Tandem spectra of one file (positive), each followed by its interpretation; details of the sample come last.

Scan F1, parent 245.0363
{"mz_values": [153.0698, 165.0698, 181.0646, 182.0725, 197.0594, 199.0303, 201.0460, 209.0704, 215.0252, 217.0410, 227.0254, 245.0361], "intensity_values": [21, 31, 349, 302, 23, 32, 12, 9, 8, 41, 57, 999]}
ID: Ion formula probably C14H10ClO2+. Confidence 0.66. RT = 11.1 min.
Peaks:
  245.0361: precursor
  227.0254: C14H8ClO+ (loss of H2O)
  217.0410: C13H10ClO+ (loss of CO)
  199.0303: C13H8Cl+ (loss of CH2O2)
  197.0594: C13H9O2+ (loss of CHCl)
  182.0725: C13H10O+•
  181.0646: C13H9O+ (loss of CHClO)
  165.0698: C13H9+ (loss of CHClO2)
  153.0698: C12H9+ (loss of C2HClO2)

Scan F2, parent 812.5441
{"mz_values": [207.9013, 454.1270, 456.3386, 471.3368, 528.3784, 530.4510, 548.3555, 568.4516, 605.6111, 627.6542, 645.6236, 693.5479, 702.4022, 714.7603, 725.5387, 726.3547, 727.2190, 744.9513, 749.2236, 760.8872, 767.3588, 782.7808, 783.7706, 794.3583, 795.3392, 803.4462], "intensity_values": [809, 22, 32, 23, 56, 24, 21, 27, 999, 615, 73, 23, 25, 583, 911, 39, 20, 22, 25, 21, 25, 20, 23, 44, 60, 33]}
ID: Ion formula probably C44H79NO10P+. RT = 9.5 min

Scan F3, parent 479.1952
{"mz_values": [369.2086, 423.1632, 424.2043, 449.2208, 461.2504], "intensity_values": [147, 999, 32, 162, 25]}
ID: Not annotated. RT = 7.9 min

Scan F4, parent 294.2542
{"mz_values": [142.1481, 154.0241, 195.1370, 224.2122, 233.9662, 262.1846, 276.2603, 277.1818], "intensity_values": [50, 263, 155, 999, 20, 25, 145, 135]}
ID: Ranked ion formulas (unconfirmed): C17H32N3O+ (score 0.14, explains 33%). RT = 6.3 min

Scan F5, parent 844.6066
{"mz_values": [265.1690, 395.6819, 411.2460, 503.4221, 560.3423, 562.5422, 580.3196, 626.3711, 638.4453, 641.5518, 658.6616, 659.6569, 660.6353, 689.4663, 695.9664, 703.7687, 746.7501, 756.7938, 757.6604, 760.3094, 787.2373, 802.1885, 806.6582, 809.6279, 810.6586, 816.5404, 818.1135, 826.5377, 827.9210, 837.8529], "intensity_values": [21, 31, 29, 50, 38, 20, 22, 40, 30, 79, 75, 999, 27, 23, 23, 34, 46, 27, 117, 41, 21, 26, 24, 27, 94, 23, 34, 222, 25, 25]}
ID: Tentatively the lipid PS 40:2 (C46H86NO10P, [M+H]+). This scan alone may not settle the call. Confidence 0.68. RT = 6.6 min.
Peaks:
  641.5518: C42H73O4+
  503.4221: C29H60O4P+

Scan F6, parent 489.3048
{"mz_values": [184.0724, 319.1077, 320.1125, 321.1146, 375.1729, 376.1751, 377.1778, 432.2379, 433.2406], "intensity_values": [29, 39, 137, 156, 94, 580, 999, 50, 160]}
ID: Ion formula probably C29H44O4P+. The selected precursor is its M+2 isotope peak. RT = 13.3 min

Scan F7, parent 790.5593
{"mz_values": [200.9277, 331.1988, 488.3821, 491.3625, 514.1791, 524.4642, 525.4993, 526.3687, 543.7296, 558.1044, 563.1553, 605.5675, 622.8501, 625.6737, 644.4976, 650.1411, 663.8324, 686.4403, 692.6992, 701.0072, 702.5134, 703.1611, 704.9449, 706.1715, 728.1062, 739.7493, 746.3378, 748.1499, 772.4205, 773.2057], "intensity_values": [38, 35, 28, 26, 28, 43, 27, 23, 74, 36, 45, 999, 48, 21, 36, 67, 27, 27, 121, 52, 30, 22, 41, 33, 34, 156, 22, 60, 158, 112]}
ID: Ion formula probably C42H81NO10P+. Likely class: Glycerophospholipids. Confidence 0.53. RT = 4.1 min

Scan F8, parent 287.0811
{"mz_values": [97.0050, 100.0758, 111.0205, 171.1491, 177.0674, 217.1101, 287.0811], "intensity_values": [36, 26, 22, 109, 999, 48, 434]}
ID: Ion formula probably C9H21O6P2+. Confidence 0.67. RT = 6.0 min.
Ranked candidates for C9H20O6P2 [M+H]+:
  CCC1(COP(C)(=O)OC)COP(C)(=O)OC1: 28%
  other: 72%
Peaks:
  287.0811: precursor
  177.0674: C7H14O3P+

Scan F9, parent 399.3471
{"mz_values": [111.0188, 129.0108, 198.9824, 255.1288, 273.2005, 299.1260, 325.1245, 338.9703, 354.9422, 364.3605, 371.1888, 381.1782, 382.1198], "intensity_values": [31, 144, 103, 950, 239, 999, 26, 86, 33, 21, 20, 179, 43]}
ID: The ion is C24H47O4+. This scan alone may not settle the call. Much of the strong signal is not assigned to this ion. RT = 6.7 min

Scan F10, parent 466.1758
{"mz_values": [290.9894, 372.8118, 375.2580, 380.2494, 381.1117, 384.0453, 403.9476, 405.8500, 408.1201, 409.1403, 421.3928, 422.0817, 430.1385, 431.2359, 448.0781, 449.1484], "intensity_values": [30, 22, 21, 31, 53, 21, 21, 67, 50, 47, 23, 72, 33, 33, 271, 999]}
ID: Mass differences fit NH3 to 449.1484. Ranked ion formulas (unconfirmed): C28H24N3O4+ (score 0.64, explains 31%). If C28H24N3O4+: fragments: 449.1484 C28H21N2O4+, 381.1117 C25H17O4+. RT = 5.2 min

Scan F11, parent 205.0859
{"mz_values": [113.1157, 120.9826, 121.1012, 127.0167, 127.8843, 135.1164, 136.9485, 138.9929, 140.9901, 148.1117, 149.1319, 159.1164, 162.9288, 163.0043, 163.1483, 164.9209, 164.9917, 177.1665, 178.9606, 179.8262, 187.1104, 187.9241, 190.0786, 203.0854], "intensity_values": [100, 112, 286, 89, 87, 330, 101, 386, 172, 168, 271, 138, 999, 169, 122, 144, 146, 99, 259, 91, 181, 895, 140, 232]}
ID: No annotation. RT = 9.4 min

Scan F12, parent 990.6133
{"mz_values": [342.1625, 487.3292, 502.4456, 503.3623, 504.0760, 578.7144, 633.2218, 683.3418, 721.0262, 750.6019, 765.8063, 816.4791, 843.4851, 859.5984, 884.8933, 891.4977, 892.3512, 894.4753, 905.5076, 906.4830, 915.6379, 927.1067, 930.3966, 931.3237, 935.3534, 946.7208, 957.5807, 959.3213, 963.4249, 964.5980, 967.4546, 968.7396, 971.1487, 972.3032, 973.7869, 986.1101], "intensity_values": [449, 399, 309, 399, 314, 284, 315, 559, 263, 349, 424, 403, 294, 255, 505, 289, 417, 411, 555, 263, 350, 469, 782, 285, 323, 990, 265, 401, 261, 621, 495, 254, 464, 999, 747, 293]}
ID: Ion formula probably C58H90NO8P2+. Another ion of the same compound would help confirm this. RT = 10.4 min

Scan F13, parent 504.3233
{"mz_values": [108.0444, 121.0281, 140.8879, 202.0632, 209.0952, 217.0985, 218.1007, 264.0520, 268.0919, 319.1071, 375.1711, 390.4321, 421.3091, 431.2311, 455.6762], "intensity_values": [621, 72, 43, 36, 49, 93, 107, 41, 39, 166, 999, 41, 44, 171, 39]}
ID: Ion formula probably C29H47NO4P+. Confidence 0.80. RT = 9.7 min.
Peaks:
  375.1711: C21H28O4P+
  217.0985: C10H18O3P+
  209.0952: C15H13O+

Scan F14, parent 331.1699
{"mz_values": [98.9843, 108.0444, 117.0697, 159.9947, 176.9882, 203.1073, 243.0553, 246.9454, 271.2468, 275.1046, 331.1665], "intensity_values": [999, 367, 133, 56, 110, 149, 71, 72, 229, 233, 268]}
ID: By mass alone: 117.0697 C9H9+, 108.0444 C6H6NO+. RT = 12.1 min

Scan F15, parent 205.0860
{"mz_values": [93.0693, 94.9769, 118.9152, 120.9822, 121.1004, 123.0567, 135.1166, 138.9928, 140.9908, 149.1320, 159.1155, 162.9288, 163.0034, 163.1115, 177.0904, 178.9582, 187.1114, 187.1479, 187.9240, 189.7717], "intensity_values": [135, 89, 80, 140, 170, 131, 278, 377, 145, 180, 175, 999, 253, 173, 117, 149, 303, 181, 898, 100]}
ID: Ion formula probably C12H13O3+. The call may need more than this one scan. RT = 6.9 min

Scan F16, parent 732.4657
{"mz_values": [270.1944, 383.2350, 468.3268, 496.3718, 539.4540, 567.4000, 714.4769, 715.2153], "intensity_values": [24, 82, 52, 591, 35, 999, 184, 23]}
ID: Likely formula C37H61N7O8 ([M+H]+, ion C37H62N7O8+). This scan alone may not settle the call. Confidence 0.86. RT = 3.9 min.
Peaks:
  468.3268: C21H46N3O8+

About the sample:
Source: Homo sapiens
Mass spectrometer: LTQ Orbitrap Velos
Sample metadata: material: cultured lung cells, lipid extract; strain: Calu-3; time: 48 h; method: lipidomics LC-MS/MS, positive mode, C18 column, LTQ Orbitrap Velos; treatment: mock infection; extract: MPLEx chloroform/methanol, organic phase (lipids)
Study: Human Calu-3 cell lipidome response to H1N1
